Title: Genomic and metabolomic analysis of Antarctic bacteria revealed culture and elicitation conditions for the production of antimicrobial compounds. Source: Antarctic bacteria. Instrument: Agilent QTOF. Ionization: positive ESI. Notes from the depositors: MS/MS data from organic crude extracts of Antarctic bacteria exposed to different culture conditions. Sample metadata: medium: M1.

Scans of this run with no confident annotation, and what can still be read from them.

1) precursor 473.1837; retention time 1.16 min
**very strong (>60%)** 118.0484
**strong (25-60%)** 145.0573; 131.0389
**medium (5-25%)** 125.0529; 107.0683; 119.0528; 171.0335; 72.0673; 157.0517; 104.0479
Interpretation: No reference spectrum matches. No confident formula. By mass alone: 118.0484 C4H8NO3+, 107.0683 C4H11O3+.

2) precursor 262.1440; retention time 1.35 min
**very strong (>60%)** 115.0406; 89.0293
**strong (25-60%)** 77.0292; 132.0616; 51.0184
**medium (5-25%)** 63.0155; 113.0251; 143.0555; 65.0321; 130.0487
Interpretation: Tentative composition C15H20NO3+. A better scan would help confirm this. Some main peaks are unassigned, so the spectrum may be mixed.

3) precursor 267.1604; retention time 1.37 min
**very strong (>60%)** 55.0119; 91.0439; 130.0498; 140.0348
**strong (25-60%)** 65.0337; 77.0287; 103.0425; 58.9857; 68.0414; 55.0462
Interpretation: Tentative composition C15H23O4+. A better scan would help confirm this. Some main peaks are unassigned, so the spectrum may be mixed.

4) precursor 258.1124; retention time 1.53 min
**very strong (>60%)** 127.0390 [C6H7O3+]
**strong (25-60%)** 115.0410; 154.0492 [C7H8NO3+]; 167.0526; 151.0370 [C8H7O3+]; 168.0578; 130.0494 [C5H8NO3+]; 152.0470
**medium (5-25%)** 128.0433; 103.0415
Interpretation: Likely formula C15H15NO3 ([M+H]+, ion C15H16NO3+). A better scan would help confirm this. Confidence 0.84.

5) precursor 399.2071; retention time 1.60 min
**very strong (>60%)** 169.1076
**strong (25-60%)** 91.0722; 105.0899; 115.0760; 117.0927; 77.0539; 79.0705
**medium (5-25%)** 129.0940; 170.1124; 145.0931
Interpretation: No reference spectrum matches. No confident formula. By mass alone: 105.0899 C5H13O2+.

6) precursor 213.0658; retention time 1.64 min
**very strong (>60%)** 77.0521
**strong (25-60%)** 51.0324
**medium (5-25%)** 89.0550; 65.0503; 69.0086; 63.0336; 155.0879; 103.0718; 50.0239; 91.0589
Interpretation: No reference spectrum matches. No confident formula. By mass alone: 69.0086 C2HN2O+.

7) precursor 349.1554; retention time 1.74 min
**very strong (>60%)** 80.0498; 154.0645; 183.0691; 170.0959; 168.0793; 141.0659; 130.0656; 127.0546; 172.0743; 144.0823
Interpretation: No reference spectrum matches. Formula candidates: C18H25N2O3S+, score 0.20. By mass alone: 127.0546 C10H7+, 80.0498 C5H6N+.

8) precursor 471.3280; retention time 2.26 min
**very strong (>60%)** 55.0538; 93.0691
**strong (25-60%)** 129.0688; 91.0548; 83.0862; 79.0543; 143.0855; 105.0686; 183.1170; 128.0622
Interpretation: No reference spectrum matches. Formula candidates: C26H47O7+, score 0.48; C24H48NaO7+, score 0.15; C33H43O2+, score 0.09. By mass alone: 143.0855 C11H11+, 91.0548 C7H7+, 83.0862 C6H11+, 79.0543 C6H7+, 55.0538 C4H7+.

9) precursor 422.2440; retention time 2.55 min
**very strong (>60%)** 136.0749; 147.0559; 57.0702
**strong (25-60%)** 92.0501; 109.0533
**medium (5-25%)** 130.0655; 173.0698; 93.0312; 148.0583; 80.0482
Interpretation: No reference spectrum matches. No confident formula. By mass alone: 130.0655 C9H8N+, 57.0702 C4H9+.
